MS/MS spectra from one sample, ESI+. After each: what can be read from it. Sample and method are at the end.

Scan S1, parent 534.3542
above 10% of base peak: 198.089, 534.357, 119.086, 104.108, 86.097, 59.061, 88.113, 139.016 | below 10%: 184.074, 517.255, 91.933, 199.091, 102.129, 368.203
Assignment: Tentative composition C27H53NO7P+. Class: Glycerophospholipids. Observed at 3.6 min.
Possible structures for C27H53NO7P [M]+ (probability): CCCCCC=CCC=CCCCCCCCC(=O)OCC(O)COP(=O)(OC)OCC[N+](C)(C)C (in silico) (10%); CCCCCC=CCC=CCCCCCCCC(=O)OC(CO)COP(=O)(OC)OCC[N+](C)(C)C (in silico) (3%); none of these (87%)
Peak assignments: 534.357 = C27H53NO7P+ precursor; 198.089 = C6H17NO4P+; 184.074 = C5H15NO4P+; 139.016 = C3H8O4P+; 119.086 = C9H11+; 104.108 = C5H14NO+; 102.129 = C6H16N+; 88.113 = C5H14N+; 86.097 = C5H12N+

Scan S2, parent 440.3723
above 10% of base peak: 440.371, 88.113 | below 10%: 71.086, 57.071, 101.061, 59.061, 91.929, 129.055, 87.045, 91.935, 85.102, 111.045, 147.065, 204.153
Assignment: [M+Na]+ of C24H51NO4; probably CCCCCCCCCCCCCCCCN(CCOCCO)CCOCCO or a near isomer. Class: Organonitrogen compounds. This ion alone may not settle the call. Observed at 3.7 min.
Peak assignments: 440.371 = C24H51NNaO4+ precursor; 147.065 = C6H11O4+; 129.055 = C6H9O3+; 111.045 = C6H7O2+; 101.061 = C5H9O2+; 88.113 = C5H14N+; 87.045 = C4H7O2+; 85.102 = C6H13+; 71.086 = C5H11+; 57.071 = C4H9+

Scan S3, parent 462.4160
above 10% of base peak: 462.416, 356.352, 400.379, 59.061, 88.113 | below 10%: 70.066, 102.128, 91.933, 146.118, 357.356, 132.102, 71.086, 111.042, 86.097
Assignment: Tentative composition C26H56NO5+. Observed at 3.6 min.
Possible structures for C26H55NO5 [M+H]+ (probability): CCCCCCCCCCCCCCCCN(CCOCCO)CCOCCOCCO (in silico) (22%); none of these (78%)
Peak assignments: 462.416 = C26H56NO5+ precursor; 400.379 = C24H50NO3+; 356.352 = C22H46NO2+; 146.118 = C7H16NO2+; 132.102 = C6H14NO2+; 102.128 = C6H16N+; 88.113 = C5H14N+; 70.066 = C4H8N+

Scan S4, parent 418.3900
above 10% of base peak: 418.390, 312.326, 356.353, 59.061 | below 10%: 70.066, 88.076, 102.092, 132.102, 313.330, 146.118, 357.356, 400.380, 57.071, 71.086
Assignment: [M+H]+ of C24H51NO4; probably CCCCCCCCCCCCCCCCN(CCOCCO)CCOCCO or a near isomer. Class: Organonitrogen compounds. Observed at 3.7 min.
Possible structures for C24H51NO4 [M+H]+ (probability): CCCCCCCCCCCCCCCCN(CCOCCO)CCOCCO (75%); none of these (25%)
Peak assignments: 418.390 = C24H52NO4+ precursor; 400.380 = C24H50NO3+; 356.353 = C22H46NO2+; 312.326 = C20H42NO+; 146.118 = C7H16NO2+; 132.102 = C6H14NO2+; 102.092 = C5H12NO+; 88.076 = C4H10NO+; 71.086 = C5H11+; 70.066 = C4H8N+; 57.071 = C4H9+

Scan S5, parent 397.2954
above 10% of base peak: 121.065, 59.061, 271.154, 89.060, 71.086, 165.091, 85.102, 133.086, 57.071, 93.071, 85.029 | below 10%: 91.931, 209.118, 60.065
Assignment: Tentatively nonoxynol 4, CCCCCCCCCc1ccc(OCCOCCOCCOCCO)cc1 or a related isomer (C23H40O5, [M+H]+). Observed at 3.6 min.
Possible structures for C23H40O5 [M+H]+ (probability): CCCCCCC(C)(C)c1ccc(OCCOCCOCCOCCO)cc1 (8%); nonoxynol 4, CCCCCCCCCc1ccc(OCCOCCOCCOCCO)cc1 (7%); none of these (85%)
Peak assignments: 271.154 = C14H23O5+; 209.118 = C12H17O3+; 165.091 = C10H13O2+; 121.065 = C8H9O+; 93.071 = C7H9+; 85.102 = C6H13+; 85.029 = C4H5O2+; 71.086 = C5H11+; 57.071 = C4H9+

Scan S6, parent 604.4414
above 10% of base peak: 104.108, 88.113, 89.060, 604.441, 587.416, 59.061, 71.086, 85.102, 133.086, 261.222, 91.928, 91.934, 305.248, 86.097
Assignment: Tentative composition C32H62NO9+. Observed at 3.6 min.
Peak assignments: 604.441 = C32H62NO9+ precursor; 587.416 = C32H59O9+; 305.248 = C20H33O2+; 261.222 = C18H29O+; 85.102 = C6H13+; 71.086 = C5H11+

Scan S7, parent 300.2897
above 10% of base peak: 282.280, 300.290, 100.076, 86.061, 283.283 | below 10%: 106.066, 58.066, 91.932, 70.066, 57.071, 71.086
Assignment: Tentatively the lipid SPB 18:1;O2 (C18H37NO2, [M+H]+). Observed at 3.6 min.
Peak assignments: 300.290 = C18H38NO2+ precursor; 282.280 = C18H36NO+; 100.076 = C5H10NO+; 86.061 = C4H8NO+

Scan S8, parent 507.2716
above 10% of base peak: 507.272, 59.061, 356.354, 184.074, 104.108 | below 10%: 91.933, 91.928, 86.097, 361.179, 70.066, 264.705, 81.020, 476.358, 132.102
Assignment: By mass alone: 104.108 C5H14NO+, 86.097 C5H12N+, 70.066 C4H8N+, 59.061 C2H7N2+. Often a marker: 104.108 (choline); isomers are possible. Observed at 3.7 min.

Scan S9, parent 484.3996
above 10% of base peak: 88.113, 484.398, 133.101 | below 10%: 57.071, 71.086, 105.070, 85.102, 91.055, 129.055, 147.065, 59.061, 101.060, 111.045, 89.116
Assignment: Ranked ion formulas (unconfirmed): C28H54NO5+ (88% of fragment height). If C28H54NO5+: peaks explained: 147.065 C6H11O4+, 133.101 C10H13+, 129.055 C6H9O3+, 105.070 C8H9+, 91.055 C7H7+, 88.113 C5H14N+, 85.102 C6H13+, 71.086 C5H11+, 57.071 C4H9+. Observed at 3.6 min.

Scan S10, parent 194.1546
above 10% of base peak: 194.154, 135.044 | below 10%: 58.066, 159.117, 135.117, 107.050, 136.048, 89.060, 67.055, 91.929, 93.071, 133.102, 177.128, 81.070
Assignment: Likely formula C12H19NO ([M+H]+, ion C12H20NO+). Observed at 3.6 min.

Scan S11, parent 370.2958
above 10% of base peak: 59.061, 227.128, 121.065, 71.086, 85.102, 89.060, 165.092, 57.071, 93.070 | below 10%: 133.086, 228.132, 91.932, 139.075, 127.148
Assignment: Likely formula C21H36O4 ([M+NH4]+, ion C21H40NO4+). Observed at 3.6 min.
Possible structures for C21H36O4 [M+NH4]+ (probability): CCCCCCC(C)(C)c1ccc(OCCOCCOCCO)cc1 (23%); CCCCCC(C)(CC)c1ccc(OCCOCCOCCO)cc1 (4%); none of these (73%)
Peak assignments: 227.128 = C12H19O4+; 165.092 = C10H13O2+; 121.065 = C8H9O+; 93.070 = C7H9+; 85.102 = C6H13+; 71.086 = C5H11+; 57.071 = C4H9+

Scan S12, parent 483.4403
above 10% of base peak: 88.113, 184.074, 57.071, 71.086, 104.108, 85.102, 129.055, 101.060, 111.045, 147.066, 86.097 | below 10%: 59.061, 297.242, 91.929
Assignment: By mass alone: 104.108 C5H14NO+, 88.113 C5H14N+, 86.097 C5H12N+, 85.102 C6H13+, 71.086 C5H11+, 59.061 C2H7N2+, 57.071 C4H9+. Often a marker: 104.108 (choline); isomers are possible. Observed at 3.6 min.

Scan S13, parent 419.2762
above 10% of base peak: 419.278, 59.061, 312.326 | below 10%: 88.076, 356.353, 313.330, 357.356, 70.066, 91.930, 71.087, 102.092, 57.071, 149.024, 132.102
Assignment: Tentative composition C23H40NaO5+. This ion alone may not settle the call. Observed at 3.6 min.

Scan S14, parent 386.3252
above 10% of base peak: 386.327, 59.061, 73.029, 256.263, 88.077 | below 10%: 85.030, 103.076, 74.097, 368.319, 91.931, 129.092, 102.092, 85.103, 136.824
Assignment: Precursor loses H2O to 368.319. By mass alone: 88.077 C4H10NO+, 85.103 C6H13+, 85.030 C4H5O2+, 74.097 C4H12N+, 73.029 C3H5O2+, 59.061 C2H7N2+. Observed at 3.6 min.

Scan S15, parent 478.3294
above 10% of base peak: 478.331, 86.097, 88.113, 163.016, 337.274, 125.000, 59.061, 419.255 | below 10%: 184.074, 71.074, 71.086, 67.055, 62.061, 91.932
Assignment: Probably LPC 16:0, C24H50NO7P, as [M+H-H2O]+. Observed at 3.6 min.
Peak assignments: 478.331 = C24H49NO6P+ precursor; 419.255 = C21H40O6P+; 337.274 = C21H37O3+; 184.074 = C5H15NO4P+; 163.016 = C5H8O4P+; 125.000 = C2H6O4P+; 88.113 = C5H14N+; 86.097 = C5H12N+; 71.086 = C5H11+; 67.055 = C5H7+; 62.061 = C2H8NO+

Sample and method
Organism or sample type: Homo sapiens
Instrument: Q-Exactive
Study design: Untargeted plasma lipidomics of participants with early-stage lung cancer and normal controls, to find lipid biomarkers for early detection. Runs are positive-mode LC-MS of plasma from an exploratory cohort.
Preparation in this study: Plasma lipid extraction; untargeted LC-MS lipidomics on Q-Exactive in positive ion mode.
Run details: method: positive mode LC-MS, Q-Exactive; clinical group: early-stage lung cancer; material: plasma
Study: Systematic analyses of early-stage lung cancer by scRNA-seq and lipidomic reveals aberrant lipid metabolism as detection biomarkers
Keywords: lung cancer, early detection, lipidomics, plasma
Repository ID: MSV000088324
